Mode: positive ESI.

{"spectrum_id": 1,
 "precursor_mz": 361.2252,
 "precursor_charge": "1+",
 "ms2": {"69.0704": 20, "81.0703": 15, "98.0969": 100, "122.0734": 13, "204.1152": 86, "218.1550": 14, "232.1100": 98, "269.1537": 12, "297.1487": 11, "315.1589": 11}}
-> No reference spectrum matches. No confident formula. Small ions: 98.0969 C6H12N+, 81.0703 C6H9+, 69.0704 C5H9+. tR 404 s.

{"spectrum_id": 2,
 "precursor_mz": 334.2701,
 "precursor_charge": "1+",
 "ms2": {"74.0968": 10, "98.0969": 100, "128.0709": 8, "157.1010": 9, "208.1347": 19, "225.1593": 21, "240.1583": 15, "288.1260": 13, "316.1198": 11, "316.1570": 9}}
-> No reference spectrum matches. No confident formula. Small ions: 128.0709 C6H10NO2+, 98.0969 C6H12N+, 74.0968 C4H12N+. tR 218 s.

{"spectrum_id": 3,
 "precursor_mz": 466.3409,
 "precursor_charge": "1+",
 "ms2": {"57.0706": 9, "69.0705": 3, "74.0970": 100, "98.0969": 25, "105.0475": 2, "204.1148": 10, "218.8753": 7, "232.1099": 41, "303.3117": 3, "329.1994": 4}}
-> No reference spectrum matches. No confident formula. Small ions: 98.0969 C6H12N+, 74.0970 C4H12N+. tR 404 s.

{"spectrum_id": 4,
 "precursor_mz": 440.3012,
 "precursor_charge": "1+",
 "ms2": {"56.0501": [12, "C3H6N+"], "57.0707": [8, "C4H9+"], "74.0971": [100, "C4H12N+"], "167.1274": 5, "169.9529": 5, "303.3247": 10, "365.7970": 5, "440.2993": [7, "C24H42NO6+ precursor"]}}
-> Ion formula probably C24H42NO6+. tR 506 s.

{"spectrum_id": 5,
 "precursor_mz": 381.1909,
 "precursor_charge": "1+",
 "ms2": {"57.0705": [13, "C4H9+"], "59.0497": [16, "C3H7O+"], "74.0971": 100, "81.0703": [13, "C6H9+"], "107.0857": [12, "C8H11+"], "119.0856": [13, "C9H11+"], "187.1118": [13, "C13H15O+ (C7H14O6 lost)"], "219.9517": 13, "253.1222": [13, "C17H17O2+ (C3H12O5 lost)"], "271.1324": 13}}
-> Ion C20H29O7+, likely [M+H]+ of C20H28O7; structure open. tR 335 s.

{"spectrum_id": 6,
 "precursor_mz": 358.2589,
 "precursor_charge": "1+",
 "ms2": {"57.0705": [8, "C4H9+"], "74.0971": [100, "C4H12N+"], "83.0490": [4, "C5H7O+"], "107.0864": 4, "218.7443": 15, "256.9741": 4, "294.1558": 4, "312.1651": 4, "340.1598": 9}}
-> Ion formula probably C19H36NO5+. tR 334 s.

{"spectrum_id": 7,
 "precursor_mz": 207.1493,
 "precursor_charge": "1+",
 "ms2": {"119.0859": [8, "C9H11+ (C3H8N2O lost)"], "121.1014": [6, "C9H13+ (C3H6N2O lost)"], "123.0810": [6, "C8H11O+ (C4H8N2 lost)"], "133.1013": [6, "C10H13+ (C2H6N2O lost)"], "147.1168": [7, "C11H15+ (CH4N2O lost)"], "161.0967": [6, "C11H13O+ (CH6N2 lost)"], "161.1324": 10, "179.1546": [21, "C11H19N2+ (CO lost)"], "189.1270": 9, "207.1507": [100, "C12H19N2O+ precursor"]}}
-> Ion formula probably C12H19N2O+. May be an in-source fragment. tR 392 s.

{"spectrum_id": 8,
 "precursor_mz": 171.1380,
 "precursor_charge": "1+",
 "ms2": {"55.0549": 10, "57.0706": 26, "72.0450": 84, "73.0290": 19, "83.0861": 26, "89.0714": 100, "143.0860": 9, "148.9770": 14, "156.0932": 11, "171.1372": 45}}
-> Ion C10H19O2+, likely [M+H]+ of C10H18O2; structure open. Much of the strong signal is not assigned to this ion. tR 472 s.

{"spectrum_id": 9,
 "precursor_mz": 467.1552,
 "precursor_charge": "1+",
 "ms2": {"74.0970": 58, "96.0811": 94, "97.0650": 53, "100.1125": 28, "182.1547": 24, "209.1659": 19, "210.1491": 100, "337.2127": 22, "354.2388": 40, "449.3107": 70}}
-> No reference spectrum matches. No confident formula. Small ions: 100.1125 C6H14N+, 97.0650 C6H9O+, 96.0811 C6H10N+, 74.0970 C4H12N+. tR 206 s.

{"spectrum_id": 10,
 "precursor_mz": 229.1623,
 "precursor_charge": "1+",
 "ms2": {"69.0705": [7, "C5H9+ (C8H16OS lost)"], "77.0060": [7, "C2H5OS+ (C11H20 lost)"], "81.0705": [8, "C6H9+ (C7H16OS lost)"], "83.0858": [8, "C6H11+ (C7H14OS lost)"], "95.0860": [11, "C7H11+ (C6H14OS lost)"], "97.1016": [7, "C7H13+ (C6H12OS lost)"], "109.1016": [16, "C8H13+ (C5H12OS lost)"], "123.1169": [15, "C9H15+ (C4H10OS lost)"], "183.1168": 6, "229.1619": [100, "C13H25OS+ precursor"]}}
-> Ion formula probably C13H25OS+. tR 490 s.

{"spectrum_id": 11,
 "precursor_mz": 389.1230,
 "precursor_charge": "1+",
 "ms2": {"74.0970": 62, "197.0962": [34, "C14H13O+ (C6H8O7 lost)"], "227.1068": [33, "C15H15O2+ (C5H6O6 lost)"], "253.1222": [38, "C17H17O2+ (C3H4O6 lost)"], "281.1177": [39, "C18H17O3+ (C2H4O5 lost)"], "299.1273": 34, "327.1233": [45, "C19H19O5+ (CH2O3 lost)"], "333.1516": 100, "345.1359": 51, "373.1315": 58}}
-> Ion formula probably C20H21O8+. tR 195 s.

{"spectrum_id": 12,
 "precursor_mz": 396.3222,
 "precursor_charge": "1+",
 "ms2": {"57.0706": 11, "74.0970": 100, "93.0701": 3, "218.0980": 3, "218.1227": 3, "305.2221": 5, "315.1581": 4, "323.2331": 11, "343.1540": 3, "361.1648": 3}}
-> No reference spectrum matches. Candidate ion formulas, none certain: C22H42N3O3+ (40% of fragment height). Small ions: 74.0970 C4H12N+. tR 284 s.

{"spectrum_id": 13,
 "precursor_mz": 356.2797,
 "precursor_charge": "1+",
 "ms2": {"57.0705": [10, "C4H9+"], "60.9587": 3, "74.0971": 100, "145.9794": 4, "173.0949": 4, "190.1221": 8, "192.1507": 6, "220.2646": 12, "289.2017": 17}}
-> Ion formula probably C20H38NO4+. tR 517 s.

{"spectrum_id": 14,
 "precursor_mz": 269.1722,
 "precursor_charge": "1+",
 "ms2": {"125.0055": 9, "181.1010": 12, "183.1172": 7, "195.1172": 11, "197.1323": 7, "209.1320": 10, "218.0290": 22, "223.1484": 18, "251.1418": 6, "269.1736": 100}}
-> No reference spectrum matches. No confident formula. tR 460 s.

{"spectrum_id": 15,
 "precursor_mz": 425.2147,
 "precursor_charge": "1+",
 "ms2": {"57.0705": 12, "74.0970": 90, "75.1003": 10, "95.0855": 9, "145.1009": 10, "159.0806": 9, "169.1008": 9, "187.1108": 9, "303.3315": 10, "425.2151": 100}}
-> Ion formula probably C20H34NaO8+. Another ion of the same compound would help confirm this. tR 361 s.

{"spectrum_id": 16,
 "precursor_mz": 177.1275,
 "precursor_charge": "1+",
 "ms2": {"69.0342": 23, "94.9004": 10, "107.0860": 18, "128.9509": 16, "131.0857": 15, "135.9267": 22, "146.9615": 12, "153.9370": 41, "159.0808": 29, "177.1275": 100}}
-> Ion C12H17O+, likely [M+H]+ of C12H16O; structure open. tR 453 s.

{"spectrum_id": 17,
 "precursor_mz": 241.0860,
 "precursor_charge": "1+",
 "ms2": {"81.0704": 5, "95.0860": 6, "107.0856": 5, "121.1012": 5, "125.0965": 5, "135.1169": 5, "153.0908": 8, "191.1791": 5, "195.1177": 6, "209.0598": [100, "C14H9O2+ (CH4O lost)"]}}
-> Ion C15H13O3+, likely [M+H]+ of C15H12O3; structure open. tR 514 s.
Ranked candidates for C15H12O3 [M+H]+: Methyl 2-benzoylbenzoate, COC(=O)c1ccccc1C(=O)c1ccccc1 15%; not listed 85%

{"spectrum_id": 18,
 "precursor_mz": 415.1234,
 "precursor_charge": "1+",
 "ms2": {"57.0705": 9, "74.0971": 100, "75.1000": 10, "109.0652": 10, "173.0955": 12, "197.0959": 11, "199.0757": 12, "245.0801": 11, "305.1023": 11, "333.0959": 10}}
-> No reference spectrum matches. No confident formula. Small ions: 109.0652 C7H9O+, 74.0971 C4H12N+, 57.0705 C4H9+. tR 162 s.

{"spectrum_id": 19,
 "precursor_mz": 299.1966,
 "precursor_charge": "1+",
 "ms2": {"55.0185": [20, "C3H3O+"], "84.0451": [47, "C4H6NO+"], "100.1126": [37, "C6H14N+ (C9H13NO4 lost)"], "154.1229": [100, "C9H16NO+ (C6H11NO3 lost)"], "171.1496": [18, "C9H19N2O+ (C6H8O3 lost)"], "211.1120": 18, "217.7628": 17, "225.1281": 16, "253.1218": 22, "281.1863": [16, "C15H25N2O3+ (H2O lost)"]}}
-> Ion C15H27N2O4+, likely [M+H]+ of C15H26N2O4; structure open. tR 224 s.

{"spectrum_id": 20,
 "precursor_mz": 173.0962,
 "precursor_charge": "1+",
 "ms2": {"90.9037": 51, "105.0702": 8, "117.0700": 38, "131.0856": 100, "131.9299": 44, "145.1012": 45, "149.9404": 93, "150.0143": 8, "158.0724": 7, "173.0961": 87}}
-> Ion formula C12H13O+; adduct and structure open. tR 465 s.

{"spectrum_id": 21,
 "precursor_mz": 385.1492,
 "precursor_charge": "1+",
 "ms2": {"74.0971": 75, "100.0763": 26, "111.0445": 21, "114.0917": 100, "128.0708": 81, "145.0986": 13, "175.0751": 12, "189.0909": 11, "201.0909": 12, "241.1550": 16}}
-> Ion formula probably C18H25O9+. Another ion of the same compound would help confirm this. Much of the strong signal is not assigned to this ion. tR 160 s.

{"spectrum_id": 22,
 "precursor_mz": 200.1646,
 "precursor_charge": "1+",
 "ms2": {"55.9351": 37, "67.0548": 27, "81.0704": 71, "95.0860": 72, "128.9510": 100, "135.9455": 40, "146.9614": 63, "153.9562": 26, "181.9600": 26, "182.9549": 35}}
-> Ion formula C11H22NO2+; adduct and structure open. tR 417 s.

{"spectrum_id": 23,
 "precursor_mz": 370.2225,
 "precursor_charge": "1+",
 "ms2": {"57.0707": [10, "C4H9+"], "74.0970": 100, "107.0859": 4, "133.1010": [5, "C10H13+"], "207.0964": 3, "243.1383": [7, "C16H19O2+ (C3H13NO4 lost)"], "289.1443": [9, "C17H21O4+ (C2H11NO2 lost)"], "303.3258": 3, "335.1493": 5, "353.1628": 4}}
-> Ion formula probably C19H32NO6+. tR 334 s.

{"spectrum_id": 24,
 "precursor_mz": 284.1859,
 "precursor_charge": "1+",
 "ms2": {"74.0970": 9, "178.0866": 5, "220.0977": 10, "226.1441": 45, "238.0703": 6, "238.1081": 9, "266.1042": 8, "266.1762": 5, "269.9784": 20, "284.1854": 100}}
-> Ion formula C15H26NO4+; adduct and structure open. tR 69 s.

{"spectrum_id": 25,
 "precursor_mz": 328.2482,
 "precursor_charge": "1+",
 "ms2": {"57.0706": [11, "C4H9+"], "71.9880": 4, "74.0970": [100, "C4H12N+"], "124.8652": 3, "198.8863": 4, "219.0471": 15, "239.1040": 4, "240.3016": 4, "278.7206": 4, "303.3196": 5}}
-> Ion formula C18H34NO4+; adduct and structure open. A better scan would help confirm this. tR 464 s.

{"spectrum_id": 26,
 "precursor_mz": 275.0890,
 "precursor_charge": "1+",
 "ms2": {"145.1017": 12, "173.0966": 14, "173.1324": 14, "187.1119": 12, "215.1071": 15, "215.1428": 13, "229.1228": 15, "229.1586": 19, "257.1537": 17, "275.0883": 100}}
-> Ion formula probably C13H16NaO5+. This spectrum alone may not be enough to confirm it. tR 426 s.

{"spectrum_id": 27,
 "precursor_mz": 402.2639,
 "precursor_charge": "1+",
 "ms2": {"57.0705": [7, "C4H9+"], "74.0971": [65, "C4H12N+"], "87.0446": [3, "C4H7O2+"], "117.1312": 2, "139.0772": 2, "157.1010": [3, "C12H13+"], "187.1123": [3, "C13H15O+"], "204.1747": [8, "C14H22N+ (C10H14O4 lost)"], "321.1340": 3, "402.2637": [100, "C24H36NO4+ precursor"]}}
-> Ion formula probably C24H36NO4+. tR 303 s.

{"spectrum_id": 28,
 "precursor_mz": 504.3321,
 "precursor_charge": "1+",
 "ms2": {"57.0705": [12, "C4H9+"], "74.0970": [100, "C4H12N+"], "201.8445": 5, "219.8056": 12, "219.8304": 11, "476.9387": 5}}
-> Ion formula probably C29H46NO6+. tR 531 s.

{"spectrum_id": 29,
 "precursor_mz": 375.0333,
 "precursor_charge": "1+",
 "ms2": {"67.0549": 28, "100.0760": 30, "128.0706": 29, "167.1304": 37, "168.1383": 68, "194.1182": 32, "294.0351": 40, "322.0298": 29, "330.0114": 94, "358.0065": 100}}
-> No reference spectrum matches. No confident formula. Losses from the precursor: NH3 to 358.0065, CH3NO to 330.0114. Small ions: 168.1383 C10H18NO+, 128.0706 C6H10NO2+, 100.0760 C5H10NO+, 67.0549 C5H7+. tR 315 s.

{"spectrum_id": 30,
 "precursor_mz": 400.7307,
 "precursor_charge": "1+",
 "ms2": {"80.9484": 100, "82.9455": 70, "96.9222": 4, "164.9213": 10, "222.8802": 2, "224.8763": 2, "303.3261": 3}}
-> Likely inorganic or metal-containing ion. tR 42 s.

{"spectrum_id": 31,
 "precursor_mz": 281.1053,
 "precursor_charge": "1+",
 "ms2": {"133.1015": [6, "C10H13+ (C4H5ClN2O2 lost)"], "187.0982": 9, "202.1226": [5, "C13H16NO+ (CH2ClNO lost)"], "210.1042": [5, "C12H17ClN+ (C2HNO2 lost)"], "217.1226": [6, "C14H17O2+ (HClN2 lost)"], "221.0606": [15, "C12H12ClNO+•"], "223.0760": 9, "236.0838": [100, "C13H15ClNO+ (CH3NO lost)"], "238.0993": [51, "C13H17ClNO+ (HNCO lost)"], "281.1046": [9, "C14H18ClN2O2+ precursor"]}}
-> Ion formula probably C14H18ClN2O2+. tR 349 s.

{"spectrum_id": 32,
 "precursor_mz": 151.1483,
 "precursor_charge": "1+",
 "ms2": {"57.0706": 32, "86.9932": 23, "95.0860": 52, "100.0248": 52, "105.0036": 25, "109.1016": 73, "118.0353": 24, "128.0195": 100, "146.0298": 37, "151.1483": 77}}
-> Ion formula C11H19+; adduct and structure open. tR 520 s.

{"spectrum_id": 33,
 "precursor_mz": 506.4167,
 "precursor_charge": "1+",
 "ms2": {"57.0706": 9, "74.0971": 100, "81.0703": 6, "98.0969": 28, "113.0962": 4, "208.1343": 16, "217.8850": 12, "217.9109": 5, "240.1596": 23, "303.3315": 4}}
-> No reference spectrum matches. No confident formula. Small ions: 98.0969 C6H12N+, 81.0703 C6H9+, 74.0971 C4H12N+. tR 366 s.

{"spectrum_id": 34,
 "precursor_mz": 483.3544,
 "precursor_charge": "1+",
 "ms2": {"74.0970": [52, "C4H12N+"], "81.0704": [12, "C6H9+"], "98.0969": [57, "C6H12N+"], "100.1125": [29, "C6H14N+"], "128.0713": [15, "C6H10NO2+"], "182.1541": [28, "C11H20NO+"], "210.1489": [100, "C12H20NO2+"], "227.1761": [20, "C12H23N2O2+"], "337.2130": [23, "C18H29N2O4+ (C7H18N2O lost)"], "354.2375": 15}}
-> Ion C25H47N4O5+, likely [M+H]+ of C25H46N4O5; structure open. tR 288 s.

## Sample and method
Source given for the study: environmental samples
Acquired on: Q Exactive HF
Study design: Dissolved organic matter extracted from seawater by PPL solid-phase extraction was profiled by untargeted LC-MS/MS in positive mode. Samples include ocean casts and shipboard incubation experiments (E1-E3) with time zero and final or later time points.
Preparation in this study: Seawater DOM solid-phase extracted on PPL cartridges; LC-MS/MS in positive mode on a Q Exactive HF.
Setting: incubation experiment E1
Method: LC-MS/MS positive mode, Q Exactive HF
Material: seawater dissolved organic matter
Extract: PPL solid-phase extraction
Title: LC-MS/MS based non-targeted metabolomics from PPL solid-phase-extracted DOM from EXPORTS
